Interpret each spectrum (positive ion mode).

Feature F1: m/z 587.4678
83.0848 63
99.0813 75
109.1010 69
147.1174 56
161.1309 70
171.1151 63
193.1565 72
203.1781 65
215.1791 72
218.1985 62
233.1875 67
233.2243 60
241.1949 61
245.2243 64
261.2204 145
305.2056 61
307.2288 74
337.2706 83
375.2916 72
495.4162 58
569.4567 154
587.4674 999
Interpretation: Precursor loses H2O to 569.4567. Peaks explained: 569.4567 C37H61O4+, 337.2706 C21H37O3+, 261.2204 C18H29O+. Tentative composition C37H63O5+. RT 6.4 min.

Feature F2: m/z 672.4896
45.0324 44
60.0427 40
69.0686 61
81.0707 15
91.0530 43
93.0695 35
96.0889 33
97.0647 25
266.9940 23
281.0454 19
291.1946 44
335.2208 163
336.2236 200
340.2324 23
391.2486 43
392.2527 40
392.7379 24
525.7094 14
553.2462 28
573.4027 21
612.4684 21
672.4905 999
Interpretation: Precursor loses C2H4O2 to 612.4684. Fragments with one fitting formula: 93.0695 C7H9+, 81.0707 C6H9+, 69.0686 C5H9+, 45.0324 C2H5O+. RT 6.4 min.

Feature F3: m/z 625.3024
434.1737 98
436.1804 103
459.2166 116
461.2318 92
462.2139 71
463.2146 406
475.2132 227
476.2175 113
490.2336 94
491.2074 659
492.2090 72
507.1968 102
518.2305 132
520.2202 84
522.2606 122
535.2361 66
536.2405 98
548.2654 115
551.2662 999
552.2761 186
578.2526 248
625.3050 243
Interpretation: Ion C36H41N4O6+, likely [M+H]+ of C36H40N4O6; structure open. This scan alone may not settle the call. RT 6.5 min.
Chance of each structure for C36H40N4O6 [M+H]+: 0.22 CCC1c2cc3[nH]c4c(c3C)C(=O)C(C(=O)OC)c4c3nc(cc4[nH]c(cc(n2)C1C)c(C(C)=O)c4C)C(C)C3CCC(=O)OC | 0.11 COC(=O)CCc1c2[nH]c(c1C)C=c1[nH]c(c(C)c1C(C)=O)=Cc1[nH]c(c(C)c1C(C)=O)C=c1[nH]c(c(CCC(=O)OC)c1C)=C2 | 0.09 COC(=O)CCC1=C(C)c2cc3[nH]c(cc3C)cc3[nH]c(cc4nc(cc1n2)C(CCC(=O)OC)=C4C)c(CCC(=O)OC)c3C | 0.58 other

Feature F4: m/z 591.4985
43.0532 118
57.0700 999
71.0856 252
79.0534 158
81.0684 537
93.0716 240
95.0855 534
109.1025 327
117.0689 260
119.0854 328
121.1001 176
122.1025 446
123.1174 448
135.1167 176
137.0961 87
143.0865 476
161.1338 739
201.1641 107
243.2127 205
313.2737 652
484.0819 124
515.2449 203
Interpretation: Fragment formulas: 313.2737 C19H37O3+, 123.1174 C9H15+, 119.0854 C9H11+, 117.0689 C9H9+, 95.0855 C7H11+, 57.0700 C4H9+. Tentative composition C37H67O5+. RT 6.6 min.

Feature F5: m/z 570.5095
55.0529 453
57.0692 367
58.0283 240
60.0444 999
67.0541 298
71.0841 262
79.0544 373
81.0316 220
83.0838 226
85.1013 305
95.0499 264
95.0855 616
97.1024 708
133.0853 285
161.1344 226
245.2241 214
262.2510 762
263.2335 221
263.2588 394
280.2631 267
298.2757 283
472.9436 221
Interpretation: Assigned ions: 262.2510 C18H32N+, 95.0855 C7H11+. Tentative composition C34H68NO5+. RT 6.8 min.

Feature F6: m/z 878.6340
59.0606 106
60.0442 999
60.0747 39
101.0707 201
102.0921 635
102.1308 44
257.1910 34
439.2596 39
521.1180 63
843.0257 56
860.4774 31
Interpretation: Fragments with one fitting formula: 102.0921 C5H12NO+, 101.0707 C4H9N2O+, 60.0442 C2H6NO+, 59.0606 C2H7N2+. RT 6.8 min.

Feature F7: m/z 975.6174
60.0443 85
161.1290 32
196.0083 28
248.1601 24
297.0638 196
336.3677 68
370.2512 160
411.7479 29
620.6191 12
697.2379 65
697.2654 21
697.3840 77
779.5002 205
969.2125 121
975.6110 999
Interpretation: Fragment formulas: 779.5002 C42H71N2O11+, 370.2512 C27H32N+, 60.0443 C2H6NO+. Tentative composition C53H87N2O14+. RT 6.9 min.
Chance of each structure for C53H83NO14 [M+NH4]+: 0.30 001, RAD, COC1CC2CCC(C)C(O)(O2)C(=O)C(=O)N2CCCCC2C(=O)OC(C(C)CC2CCC(OCCO)C(OC)C2)CC(=O)C(C)C=C(C)C(O)C(OC)C(=O)C(C)CC(C)C=CC=CC=C1C | 0.70 other

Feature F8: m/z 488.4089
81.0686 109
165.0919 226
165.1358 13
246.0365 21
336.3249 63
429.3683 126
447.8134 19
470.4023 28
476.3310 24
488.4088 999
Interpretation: Tentative composition C31H54NO3+. This scan alone may not settle the call. RT 7.0 min.

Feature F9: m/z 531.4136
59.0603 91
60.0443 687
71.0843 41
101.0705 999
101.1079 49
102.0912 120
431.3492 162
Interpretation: Fragments with one fitting formula: 101.0705 C4H9N2O+, 60.0443 C2H6NO+, 59.0603 C2H7N2+. Candidate ion formulas, none certain: C32H55N2O4+ (score 0.38, explains 85%). RT 7.0 min.

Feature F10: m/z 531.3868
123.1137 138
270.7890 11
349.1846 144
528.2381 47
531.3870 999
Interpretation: Ion C27H56NaO8+, likely [M+Na]+ of C27H56O8; structure open. This ion alone may not settle the call. RT 7.4 min.

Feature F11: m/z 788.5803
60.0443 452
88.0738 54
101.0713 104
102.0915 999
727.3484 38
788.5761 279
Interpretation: Fragments with one fitting formula: 101.0713 C4H9N2O+, 60.0443 C2H6NO+. RT 7.5 min.

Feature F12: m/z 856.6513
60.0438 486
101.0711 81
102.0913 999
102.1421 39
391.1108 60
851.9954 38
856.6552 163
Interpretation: Fragments with one fitting formula: 101.0711 C4H9N2O+, 60.0438 C2H6NO+. RT 7.6 min.

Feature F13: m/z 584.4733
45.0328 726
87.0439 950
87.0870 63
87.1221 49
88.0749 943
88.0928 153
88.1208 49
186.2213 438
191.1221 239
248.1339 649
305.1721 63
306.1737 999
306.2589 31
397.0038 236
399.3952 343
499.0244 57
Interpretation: Tentative composition C30H66NO9+. This scan alone may not settle the call. RT 7.7 min.

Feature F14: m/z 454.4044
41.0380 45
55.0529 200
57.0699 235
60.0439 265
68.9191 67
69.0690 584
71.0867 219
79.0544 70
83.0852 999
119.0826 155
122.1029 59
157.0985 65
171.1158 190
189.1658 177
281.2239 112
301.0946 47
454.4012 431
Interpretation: Peaks explained: 83.0852 C6H11+, 69.0690 C5H9+, 60.0439 C2H6NO+. Ion C31H52NO+, likely [M+H]+ of C31H51NO; structure open. RT 8.1 min.
Chance of each structure for C31H51NO [M+H]+: 0.16 CCC(C=CC(C)C1CCC2C3CC=C4CC(NC(C)=O)CCC4(C)C3CCC12C)C(C)C (in silico) | 0.06 C=C(C)C(=O)NC1CCC2(C)C(=CCC3C2CCC2(C)C(C(C)CCCC(C)C)CCC32)C1 | 0.04 CC(C)CCCC(C)C1CCC2C3CC=C4CC(N5CCCC5=O)CCC4(C)C3CCC12C | 0.74 other

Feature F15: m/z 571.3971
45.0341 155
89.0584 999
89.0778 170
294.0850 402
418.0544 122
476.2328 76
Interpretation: Fragments with one fitting formula: 89.0584 C4H9O2+, 45.0341 C2H5O+. Possible markers: 89.0584 (polyethylene glycol unit). Candidate ion formulas, none certain: C28H60O9P+ (score 0.11, explains 66%). RT 8.2 min.

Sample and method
Organism or sample type: Thapsia garganica
Preparation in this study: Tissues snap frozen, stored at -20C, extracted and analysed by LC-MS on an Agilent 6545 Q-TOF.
Data set: Thapsia Chemical Defense
MassIVE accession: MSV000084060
